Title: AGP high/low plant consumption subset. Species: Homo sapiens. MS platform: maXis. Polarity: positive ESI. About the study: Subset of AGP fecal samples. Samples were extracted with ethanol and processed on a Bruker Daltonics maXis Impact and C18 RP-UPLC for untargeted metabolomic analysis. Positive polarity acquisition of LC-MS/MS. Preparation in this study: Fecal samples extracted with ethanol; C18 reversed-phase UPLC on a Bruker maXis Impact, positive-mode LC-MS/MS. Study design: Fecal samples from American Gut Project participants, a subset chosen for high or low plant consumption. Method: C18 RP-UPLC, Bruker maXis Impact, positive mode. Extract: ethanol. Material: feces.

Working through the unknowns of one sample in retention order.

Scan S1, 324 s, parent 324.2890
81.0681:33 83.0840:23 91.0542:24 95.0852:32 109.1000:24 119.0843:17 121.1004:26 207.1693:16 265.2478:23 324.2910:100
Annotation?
By mass alone: 121.1004 C9H13+, 119.0843 C9H11+, 109.1000 C8H13+, 95.0852 C7H11+.

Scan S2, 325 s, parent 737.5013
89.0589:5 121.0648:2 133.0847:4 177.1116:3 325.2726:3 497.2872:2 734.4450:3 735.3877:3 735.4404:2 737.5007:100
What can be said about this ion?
Tentative composition C36H74NaO13+.

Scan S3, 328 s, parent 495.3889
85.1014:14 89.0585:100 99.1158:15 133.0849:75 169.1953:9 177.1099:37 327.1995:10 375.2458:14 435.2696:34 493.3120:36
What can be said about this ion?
Tentative composition C26H55O8+. The call may need more than this one scan.
Peaks: m/z 85.1014 C6H13+; m/z 89.0585 C4H9O2+; m/z 99.1158 C7H15+; m/z 133.0849 C6H13O3+; m/z 327.1995 C14H31O8+ loss of C12H24
Chance of each structure for C26H54O8 [M+H]+: Dodecylheptaglycol, CCCCCCCCCCCCOCCOCCOCCOCCOCCOCCOCCO: 22%; other: 78%

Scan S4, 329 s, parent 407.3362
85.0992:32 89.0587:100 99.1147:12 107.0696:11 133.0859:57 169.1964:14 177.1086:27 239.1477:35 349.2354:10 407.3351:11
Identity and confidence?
Tentative composition C22H47O6+. The call may need more than this one scan.
Peaks: m/z 107.0696 C4H11O3+; m/z 239.1477 C10H23O6+ loss of C12H24; m/z 407.3351 precursor
Chance of each structure for C22H46O6 [M+H]+: Laureth-5, CCCCCCCCCCCCOCCOCCOCCOCCOCCO: 25%; other: 75%

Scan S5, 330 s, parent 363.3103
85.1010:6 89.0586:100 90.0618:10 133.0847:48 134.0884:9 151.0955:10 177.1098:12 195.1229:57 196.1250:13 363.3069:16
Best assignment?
By mass alone: 151.0955 C6H15O4+, 133.0847 C6H13O3+, 85.1010 C6H13+.

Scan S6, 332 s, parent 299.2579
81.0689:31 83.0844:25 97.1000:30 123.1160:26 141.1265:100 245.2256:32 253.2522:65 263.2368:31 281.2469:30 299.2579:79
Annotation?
C18H35O3+; most likely C18H34O3 as [M+H]+. No structure assigned. Likely class: Fatty Acyls.
Peaks: m/z 81.0689 C6H9+; m/z 83.0844 C6H11+; m/z 97.1000 C7H13+; m/z 123.1160 C9H15+ loss of C9H20O3; m/z 141.1265 C9H17O+ loss of C9H18O2; m/z 245.2256 C18H29+ loss of 3 H2O; m/z 299.2579 precursor
Chance of each structure for C18H34O3 [M+H]+: 10-Oxooctadecanoic acid, CCCCCCCCC(=O)CCCCCCCCC(=O)O: 26%; FA 18:1+1O, CCCCCCCCC1OC1CCCCCCCC(=O)O: 5%; other: 69%

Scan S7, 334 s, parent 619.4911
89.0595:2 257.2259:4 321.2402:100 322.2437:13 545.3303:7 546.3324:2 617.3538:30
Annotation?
Tentative composition C36H68NaO6+.
Peaks: m/z 321.2402 C20H33O3+

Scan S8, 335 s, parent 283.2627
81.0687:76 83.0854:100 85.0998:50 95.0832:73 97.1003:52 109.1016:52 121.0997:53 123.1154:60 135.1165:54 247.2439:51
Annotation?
Composition C18H35O2+; not identified further. A better scan would help confirm this.

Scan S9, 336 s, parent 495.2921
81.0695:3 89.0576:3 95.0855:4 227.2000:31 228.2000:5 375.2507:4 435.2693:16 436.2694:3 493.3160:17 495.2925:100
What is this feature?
Losses from the precursor: C2H4O2 to 435.2693. By mass alone: 81.0695 C6H9+.

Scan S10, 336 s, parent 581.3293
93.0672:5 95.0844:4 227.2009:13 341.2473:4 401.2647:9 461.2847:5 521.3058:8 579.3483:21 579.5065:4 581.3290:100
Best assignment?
Losses from the precursor: C2H4O2 to 521.3058, C6H12O6 to 401.2647. By mass alone: 95.0844 C7H11+.

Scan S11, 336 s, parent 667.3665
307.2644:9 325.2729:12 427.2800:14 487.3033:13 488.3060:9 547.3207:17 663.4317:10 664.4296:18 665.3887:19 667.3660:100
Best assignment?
Not annotated.

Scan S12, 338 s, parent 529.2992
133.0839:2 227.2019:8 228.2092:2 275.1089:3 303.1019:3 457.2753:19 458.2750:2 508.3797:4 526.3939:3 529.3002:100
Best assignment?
Unknown.

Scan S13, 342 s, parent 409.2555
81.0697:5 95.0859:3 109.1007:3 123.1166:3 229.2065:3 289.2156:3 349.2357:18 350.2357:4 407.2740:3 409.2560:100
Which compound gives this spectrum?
By mass alone: 109.1007 C8H13+, 81.0697 C6H9+.

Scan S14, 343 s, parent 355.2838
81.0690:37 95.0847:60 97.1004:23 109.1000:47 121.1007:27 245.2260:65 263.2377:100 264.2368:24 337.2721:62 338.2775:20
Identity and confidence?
Composition C21H39O4+; not identified further. Likely class: Fatty Acyls.
Peaks: m/z 81.0690 C6H9+; m/z 95.0847 C7H11+; m/z 97.1004 C7H13+; m/z 109.1000 C8H13+; m/z 121.1007 C9H13+; m/z 337.2721 C21H37O3+ loss of H2O

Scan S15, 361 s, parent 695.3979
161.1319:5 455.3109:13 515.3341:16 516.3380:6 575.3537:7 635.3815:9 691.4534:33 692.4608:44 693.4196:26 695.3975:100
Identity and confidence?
By mass alone: 161.1319 C12H17+.
